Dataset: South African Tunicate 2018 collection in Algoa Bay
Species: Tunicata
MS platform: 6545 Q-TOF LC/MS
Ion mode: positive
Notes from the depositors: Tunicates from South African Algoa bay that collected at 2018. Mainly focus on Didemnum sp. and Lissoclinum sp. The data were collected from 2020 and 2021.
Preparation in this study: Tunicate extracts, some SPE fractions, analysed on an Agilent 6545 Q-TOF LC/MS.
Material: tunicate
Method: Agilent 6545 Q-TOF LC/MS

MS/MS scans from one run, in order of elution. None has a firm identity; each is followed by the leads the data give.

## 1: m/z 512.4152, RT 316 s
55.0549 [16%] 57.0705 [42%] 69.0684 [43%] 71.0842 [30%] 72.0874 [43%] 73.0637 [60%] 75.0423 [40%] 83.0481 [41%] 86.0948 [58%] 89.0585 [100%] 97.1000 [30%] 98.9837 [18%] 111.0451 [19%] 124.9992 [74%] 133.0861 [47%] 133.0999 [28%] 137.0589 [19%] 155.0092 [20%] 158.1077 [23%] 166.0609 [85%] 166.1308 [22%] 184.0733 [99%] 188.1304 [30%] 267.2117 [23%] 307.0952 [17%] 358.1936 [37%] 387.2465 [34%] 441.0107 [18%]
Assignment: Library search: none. No formula scored well. Low-mass fragments fit 133.0861 C6H13O3+, 57.0705 C4H9+, 55.0549 C4H7+. Commonly read as 133.0861 (polyethylene glycol unit), though other structures fit.

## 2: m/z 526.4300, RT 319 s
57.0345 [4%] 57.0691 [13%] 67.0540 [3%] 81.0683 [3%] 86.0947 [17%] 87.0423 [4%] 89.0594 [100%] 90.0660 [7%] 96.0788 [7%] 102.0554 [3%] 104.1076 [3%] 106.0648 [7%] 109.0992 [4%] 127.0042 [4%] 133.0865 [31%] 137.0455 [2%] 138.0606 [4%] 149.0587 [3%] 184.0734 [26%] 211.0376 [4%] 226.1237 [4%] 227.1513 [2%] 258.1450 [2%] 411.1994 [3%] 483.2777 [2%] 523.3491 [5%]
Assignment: Tentatively CCCCCCCCCCCCCOCCOCCOCCOCCOCCOCCOCCO or a related isomer (C27H56O8, [M+NH4]+). Likely class: Organooxygen compounds. This scan alone may not settle the call. Estimated probability 0.61.
Peak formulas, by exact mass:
  57.0691 = C4H9+
Ranked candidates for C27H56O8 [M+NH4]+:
  CCCCCCCCCCCCCOCCOCCOCCOCCOCCOCCOCCO (0.61)
  CC(C)CCCCCCCCCCOCCOCCOCCOCCOCCOCCOCCO (0.03)
  none of these (0.36)

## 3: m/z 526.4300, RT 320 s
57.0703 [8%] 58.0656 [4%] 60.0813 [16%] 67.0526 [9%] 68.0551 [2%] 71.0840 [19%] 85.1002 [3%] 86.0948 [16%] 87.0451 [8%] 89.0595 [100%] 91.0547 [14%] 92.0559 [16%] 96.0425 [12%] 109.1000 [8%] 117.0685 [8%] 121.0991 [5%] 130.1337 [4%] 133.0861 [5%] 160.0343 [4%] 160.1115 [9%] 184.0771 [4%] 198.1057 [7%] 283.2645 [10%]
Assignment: C27H60NO8+; most likely C27H56O8 as [M+NH4]+. No structure assigned. Likely class: Organooxygen compounds. This scan alone may not settle the call. Estimated probability 0.92.
Peak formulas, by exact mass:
  57.0703 = C4H9+
  91.0547 = C7H7+
  160.1115 = C11H14N+
  283.2645 = C18H35O2+
Ranked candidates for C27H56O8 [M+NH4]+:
  CCCCCCCCCCCCCOCCOCCOCCOCCOCCOCCOCCO (0.17)
  CCCCCCCCCCCC(C)OCCOCCOCCOCCOCCOCCOCCO (in silico) (0.09)
  none of these (0.74)

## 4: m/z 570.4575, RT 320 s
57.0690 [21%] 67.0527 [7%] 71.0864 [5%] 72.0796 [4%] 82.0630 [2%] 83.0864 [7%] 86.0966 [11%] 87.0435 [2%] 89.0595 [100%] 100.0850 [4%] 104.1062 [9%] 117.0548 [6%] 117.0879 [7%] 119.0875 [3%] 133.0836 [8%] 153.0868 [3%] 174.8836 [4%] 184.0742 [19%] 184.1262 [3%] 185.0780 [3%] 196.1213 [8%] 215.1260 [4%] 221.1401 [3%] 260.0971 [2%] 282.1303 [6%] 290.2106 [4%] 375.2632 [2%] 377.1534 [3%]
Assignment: Best ion formula, uncertain: C29H64NO9+. Estimated probability 0.57.
Peak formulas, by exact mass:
  57.0690 = C4H9+
  71.0864 = C5H11+
  83.0864 = C6H11+
  89.0595 = C4H9O2+
  117.0548 = C5H9O3+
  290.2106 = C18H28NO2+

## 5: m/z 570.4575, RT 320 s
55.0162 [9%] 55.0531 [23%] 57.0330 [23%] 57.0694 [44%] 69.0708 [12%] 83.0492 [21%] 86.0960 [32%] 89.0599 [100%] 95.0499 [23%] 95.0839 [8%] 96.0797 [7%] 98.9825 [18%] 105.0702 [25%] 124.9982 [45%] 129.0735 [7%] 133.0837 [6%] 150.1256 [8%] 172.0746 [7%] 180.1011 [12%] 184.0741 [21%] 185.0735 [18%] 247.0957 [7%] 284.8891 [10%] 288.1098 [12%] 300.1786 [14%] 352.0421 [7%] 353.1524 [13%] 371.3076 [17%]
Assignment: Best ion formula, uncertain: C29H64NO9+. This scan alone may not settle the call. Estimated probability 0.69.
Peak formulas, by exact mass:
  57.0330 = C3H5O+
  57.0694 = C4H9+
  69.0708 = C5H9+
  83.0492 = C5H7O+
  89.0599 = C4H9O2+
  95.0499 = C6H7O+
  105.0702 = C8H9+
  172.0746 = C11H10NO+
  180.1011 = C10H14NO2+

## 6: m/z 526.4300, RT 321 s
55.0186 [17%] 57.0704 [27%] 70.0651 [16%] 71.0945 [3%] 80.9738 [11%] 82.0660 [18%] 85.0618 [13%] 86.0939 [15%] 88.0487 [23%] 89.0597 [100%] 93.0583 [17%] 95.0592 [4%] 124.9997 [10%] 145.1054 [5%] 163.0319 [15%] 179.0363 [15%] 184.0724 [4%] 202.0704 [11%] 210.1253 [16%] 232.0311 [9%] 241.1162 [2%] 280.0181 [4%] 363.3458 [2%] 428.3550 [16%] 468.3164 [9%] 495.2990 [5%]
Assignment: Best ion formula, uncertain: C27H60NO8+. This scan alone may not settle the call. Estimated probability 0.72.
Peak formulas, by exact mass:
  55.0186 = C3H3O+
  57.0704 = C4H9+
  210.1253 = C12H18O3+•
Ranked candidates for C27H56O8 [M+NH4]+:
  CCCCCCCCCCCCCOCCOCCOCCOCCOCCOCCOCCO (0.13)
  CCCCCCCOCCOCCOCCOCCOCCOCCOCCOCCCCCC (0.05)
  CCCCCCCCOCCOCCOCCOCCOCCOCCOCCOCCCCC (0.04)
  none of these (0.78)

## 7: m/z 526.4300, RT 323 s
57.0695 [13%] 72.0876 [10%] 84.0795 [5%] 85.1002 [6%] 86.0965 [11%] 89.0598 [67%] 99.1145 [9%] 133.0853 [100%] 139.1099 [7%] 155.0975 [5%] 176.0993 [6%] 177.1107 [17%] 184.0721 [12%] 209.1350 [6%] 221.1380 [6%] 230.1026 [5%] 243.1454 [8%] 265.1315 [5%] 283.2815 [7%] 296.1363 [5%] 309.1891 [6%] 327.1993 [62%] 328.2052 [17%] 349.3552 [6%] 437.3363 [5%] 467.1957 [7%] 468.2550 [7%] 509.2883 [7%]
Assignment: Tentatively CCCCCCCCCCCCCOCCOCCOCCOCCOCCOCCOCCO or a related isomer (C27H56O8, [M+NH4]+). This scan alone may not settle the call. Estimated probability 0.51.
Peak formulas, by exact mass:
  57.0695 = C4H9+
  85.1002 = C6H13+
  327.1993 = C14H31O8+
Ranked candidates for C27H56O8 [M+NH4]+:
  CCCCCCCCCCCCCOCCOCCOCCOCCOCCOCCOCCO (0.25)
  CCCCCCCOCCOCCOCCOCCOCCOCCOCCOCCCCCC (0.07)
  none of these (0.68)

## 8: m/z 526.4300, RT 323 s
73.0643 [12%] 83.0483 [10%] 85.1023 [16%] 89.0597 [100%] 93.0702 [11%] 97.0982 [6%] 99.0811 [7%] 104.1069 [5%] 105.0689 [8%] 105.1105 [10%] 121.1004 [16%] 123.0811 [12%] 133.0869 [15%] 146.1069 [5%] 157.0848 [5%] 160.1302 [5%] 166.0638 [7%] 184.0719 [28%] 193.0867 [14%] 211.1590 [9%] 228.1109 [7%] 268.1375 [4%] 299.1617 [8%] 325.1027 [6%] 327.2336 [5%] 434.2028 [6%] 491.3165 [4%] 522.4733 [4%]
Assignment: C27H60NO8+; most likely C27H56O8 as [M+NH4]+. No structure assigned. This scan alone may not settle the call. Estimated probability 0.92.
Peak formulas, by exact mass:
  73.0643 = C4H9O+
  83.0483 = C5H7O+
  93.0702 = C7H9+
  99.0811 = C6H11O+
  105.0689 = C8H9+
  121.1004 = C9H13+
  123.0811 = C8H11O+
  157.0848 = C8H13O3+
  193.0867 = C11H13O3+
Ranked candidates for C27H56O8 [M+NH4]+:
  CCCCCCCCCCCCCOCCOCCOCCOCCOCCOCCOCCO (0.17)
  CCCCCCCCCCCC(C)OCCOCCOCCOCCOCCOCCOCCO (in silico) (0.09)
  none of these (0.74)

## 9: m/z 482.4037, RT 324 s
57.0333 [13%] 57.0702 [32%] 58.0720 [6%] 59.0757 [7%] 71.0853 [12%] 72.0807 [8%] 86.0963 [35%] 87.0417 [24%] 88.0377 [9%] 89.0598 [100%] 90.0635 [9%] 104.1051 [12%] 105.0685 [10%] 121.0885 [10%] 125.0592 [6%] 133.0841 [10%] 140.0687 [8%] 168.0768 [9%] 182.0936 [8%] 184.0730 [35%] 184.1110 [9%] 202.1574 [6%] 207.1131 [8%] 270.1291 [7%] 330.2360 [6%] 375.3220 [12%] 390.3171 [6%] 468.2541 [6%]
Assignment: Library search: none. No formula scored well. Low-mass fragments fit 89.0598 C4H9O2+, 86.0963 C5H12N+, 72.0807 C4H10N+, 71.0853 C5H11+, 57.0702 C4H9+, 57.0333 C3H5O+. Commonly read as 89.0598 (polyethylene glycol unit), though other structures fit.

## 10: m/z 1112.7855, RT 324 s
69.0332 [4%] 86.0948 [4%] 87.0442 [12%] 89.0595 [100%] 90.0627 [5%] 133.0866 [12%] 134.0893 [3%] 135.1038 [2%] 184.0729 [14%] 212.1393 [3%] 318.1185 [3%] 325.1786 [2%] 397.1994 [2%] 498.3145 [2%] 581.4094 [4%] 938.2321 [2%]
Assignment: Tentatively CCCCCCCCCCCCCCOCCOCCOCCOCCOCCOCCOCCOCCOCCOCCOCCOCCOCCOCCOCCOCCOCCOCCOCCOCCO or a related isomer (C54H110O21, [M+NH4]+). Likely class: Organooxygen compounds. This scan alone may not settle the call. Estimated probability 0.62.
Peak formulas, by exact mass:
  87.0442 = C4H7O2+
  89.0595 = C4H9O2+
  133.0866 = C6H13O3+
Ranked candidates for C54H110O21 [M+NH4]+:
  CCCCCCCCCCCCCCOCCOCCOCCOCCOCCOCCOCCOCCOCCOCCOCCOCCOCCOCCOCCOCCOCCOCCOCCOCCO (0.62)
  none of these (0.38)

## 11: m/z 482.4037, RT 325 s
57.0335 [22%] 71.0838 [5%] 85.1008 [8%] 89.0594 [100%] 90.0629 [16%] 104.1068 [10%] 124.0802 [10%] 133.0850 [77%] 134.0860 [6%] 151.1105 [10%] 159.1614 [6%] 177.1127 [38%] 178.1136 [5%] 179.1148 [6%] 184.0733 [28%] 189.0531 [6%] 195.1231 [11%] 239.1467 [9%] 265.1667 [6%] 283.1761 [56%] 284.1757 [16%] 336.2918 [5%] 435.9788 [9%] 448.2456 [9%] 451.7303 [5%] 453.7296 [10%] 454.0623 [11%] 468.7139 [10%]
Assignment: C25H56NO7+; most likely C25H52O7 as [M+NH4]+. No structure assigned. Likely class: Organooxygen compounds. This scan alone may not settle the call. Estimated probability 0.89.
Peak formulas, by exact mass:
  57.0335 = C3H5O+
  85.1008 = C6H13+
  195.1231 = C8H19O5+
  283.1761 = C12H27O7+
Ranked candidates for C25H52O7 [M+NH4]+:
  CCCCCCCCCCCCCOCCOCCOCCOCCOCCOCCO (0.34)
  none of these (0.66)

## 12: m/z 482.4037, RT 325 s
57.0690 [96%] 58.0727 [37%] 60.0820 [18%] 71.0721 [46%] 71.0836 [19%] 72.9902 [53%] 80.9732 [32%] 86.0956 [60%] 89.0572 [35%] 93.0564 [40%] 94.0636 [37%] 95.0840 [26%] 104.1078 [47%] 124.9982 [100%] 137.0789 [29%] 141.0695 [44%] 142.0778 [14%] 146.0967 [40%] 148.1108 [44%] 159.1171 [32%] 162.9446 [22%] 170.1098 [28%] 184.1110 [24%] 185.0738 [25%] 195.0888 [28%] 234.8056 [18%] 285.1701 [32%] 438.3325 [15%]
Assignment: Best ion formula, uncertain: C25H56NO7+. This scan alone may not settle the call.

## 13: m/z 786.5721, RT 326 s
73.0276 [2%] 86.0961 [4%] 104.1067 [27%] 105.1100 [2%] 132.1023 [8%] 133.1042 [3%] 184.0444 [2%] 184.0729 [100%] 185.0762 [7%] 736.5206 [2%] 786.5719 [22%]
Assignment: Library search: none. No formula scored well. Low-mass fragments fit 132.1023 C6H14NO2+, 104.1067 C5H14NO+. Commonly read as 104.1067 (choline), though other structures fit.

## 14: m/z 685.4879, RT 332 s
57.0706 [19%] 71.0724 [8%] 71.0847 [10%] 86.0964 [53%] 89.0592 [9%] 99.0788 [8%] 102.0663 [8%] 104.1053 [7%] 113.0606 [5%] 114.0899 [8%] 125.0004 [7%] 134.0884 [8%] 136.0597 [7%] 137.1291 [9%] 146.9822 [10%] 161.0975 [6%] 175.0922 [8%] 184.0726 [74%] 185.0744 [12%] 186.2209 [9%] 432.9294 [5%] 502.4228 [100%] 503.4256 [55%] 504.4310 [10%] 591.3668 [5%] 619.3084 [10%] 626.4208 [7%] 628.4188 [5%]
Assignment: Tentatively the lipid SM 30:1;O3 (C35H71N2O7P, [M+Na]+). This scan alone may not settle the call. Estimated probability 0.69.
Peak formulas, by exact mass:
  57.0706 = C4H9+
  71.0847 = C5H11+
  86.0964 = C5H12N+
  113.0606 = C6H9O2+
  136.0597 = C4H10NO4+
  146.9822 = C2H5NaO4P+
  186.2209 = C12H28N+

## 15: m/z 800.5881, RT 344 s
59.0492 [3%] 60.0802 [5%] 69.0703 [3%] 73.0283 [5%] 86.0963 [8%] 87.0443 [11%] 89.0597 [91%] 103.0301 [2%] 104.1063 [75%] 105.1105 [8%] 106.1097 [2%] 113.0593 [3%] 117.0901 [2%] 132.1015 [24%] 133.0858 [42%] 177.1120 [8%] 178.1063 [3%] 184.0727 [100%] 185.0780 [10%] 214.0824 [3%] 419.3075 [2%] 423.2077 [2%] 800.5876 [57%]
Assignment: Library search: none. No formula scored well. Low-mass fragments fit 104.1063 C5H14NO+, 89.0597 C4H9O2+, 87.0443 C4H7O2+, 86.0963 C5H12N+, 60.0802 C3H10N+. Commonly read as 104.1063 (choline), 89.0597 (polyethylene glycol unit), though other structures fit.

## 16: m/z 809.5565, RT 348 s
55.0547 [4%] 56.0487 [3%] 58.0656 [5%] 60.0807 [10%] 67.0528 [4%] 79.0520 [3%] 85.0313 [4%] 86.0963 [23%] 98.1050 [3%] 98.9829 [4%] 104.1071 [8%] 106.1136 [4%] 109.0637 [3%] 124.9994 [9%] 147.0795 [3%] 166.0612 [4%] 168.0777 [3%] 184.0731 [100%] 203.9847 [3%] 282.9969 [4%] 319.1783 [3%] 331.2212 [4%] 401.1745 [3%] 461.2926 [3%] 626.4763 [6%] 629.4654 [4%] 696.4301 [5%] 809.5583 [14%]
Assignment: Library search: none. No formula scored well. Low-mass fragments fit 104.1071 C5H14NO+, 86.0963 C5H12N+, 60.0807 C3H10N+, 58.0656 C3H8N+.

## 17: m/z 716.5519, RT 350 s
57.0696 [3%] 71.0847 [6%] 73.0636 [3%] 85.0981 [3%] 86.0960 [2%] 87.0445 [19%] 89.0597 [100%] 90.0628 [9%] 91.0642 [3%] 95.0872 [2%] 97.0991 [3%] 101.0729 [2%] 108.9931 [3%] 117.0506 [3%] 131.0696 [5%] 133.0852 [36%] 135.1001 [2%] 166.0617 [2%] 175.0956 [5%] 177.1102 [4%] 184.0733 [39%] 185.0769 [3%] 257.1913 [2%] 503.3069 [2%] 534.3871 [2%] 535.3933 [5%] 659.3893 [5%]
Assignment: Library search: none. No formula scored well. Low-mass fragments fit 89.0597 C4H9O2+, 87.0445 C4H7O2+, 71.0847 C5H11+. Commonly read as 89.0597 (polyethylene glycol unit), though other structures fit.

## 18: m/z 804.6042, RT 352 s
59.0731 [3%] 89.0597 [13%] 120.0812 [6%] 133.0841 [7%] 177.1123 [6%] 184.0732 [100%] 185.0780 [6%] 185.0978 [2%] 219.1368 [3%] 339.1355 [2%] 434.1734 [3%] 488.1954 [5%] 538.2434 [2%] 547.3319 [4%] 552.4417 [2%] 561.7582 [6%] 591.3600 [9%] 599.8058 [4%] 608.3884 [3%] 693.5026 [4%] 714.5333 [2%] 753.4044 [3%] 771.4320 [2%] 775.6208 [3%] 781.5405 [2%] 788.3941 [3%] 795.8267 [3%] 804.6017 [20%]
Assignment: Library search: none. No formula scored well. Low-mass fragments fit 120.0812 C8H10N+, 89.0597 C4H9O2+.

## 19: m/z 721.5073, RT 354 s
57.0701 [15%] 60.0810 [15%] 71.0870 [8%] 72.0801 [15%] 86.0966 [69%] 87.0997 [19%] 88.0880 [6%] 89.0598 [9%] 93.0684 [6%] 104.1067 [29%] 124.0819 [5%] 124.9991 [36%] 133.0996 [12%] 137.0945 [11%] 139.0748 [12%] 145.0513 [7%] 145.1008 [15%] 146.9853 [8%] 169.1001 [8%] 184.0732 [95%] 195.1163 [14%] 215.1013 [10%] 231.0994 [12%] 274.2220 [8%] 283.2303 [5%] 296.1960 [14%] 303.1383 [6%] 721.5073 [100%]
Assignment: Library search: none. No formula scored well. Low-mass fragments fit 145.1008 C11H13+, 104.1067 C5H14NO+, 89.0598 C4H9O2+, 86.0966 C5H12N+, 72.0801 C4H10N+, 60.0810 C3H10N+, 57.0701 C4H9+. Commonly read as 104.1067 (choline), though other structures fit.
